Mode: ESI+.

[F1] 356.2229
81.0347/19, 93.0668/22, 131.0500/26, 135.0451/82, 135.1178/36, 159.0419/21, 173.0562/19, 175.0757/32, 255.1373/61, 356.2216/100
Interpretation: Tentative composition C22H30NO3+. Retention 5.1 min.

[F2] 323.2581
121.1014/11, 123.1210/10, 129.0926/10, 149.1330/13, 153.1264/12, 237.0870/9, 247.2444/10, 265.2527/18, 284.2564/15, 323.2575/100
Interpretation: Composition C20H35O3+; not identified further. Retention 5.4 min.

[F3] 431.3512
151.0750/100 <C9H11O2+>, 152.0808/12, 165.0901/8 <C10H13O2+>, 177.0948/13, 203.1088/11, 221.1157/22 <C13H17O3+>, 222.1208/13, 231.1433/9, 413.3501/9, 431.3526/99 <C28H47O3+ (precursor)>
Interpretation: Tentative composition C28H47O3+. A better scan would help confirm this. Estimated probability 0.79. Retention 5.8 min.
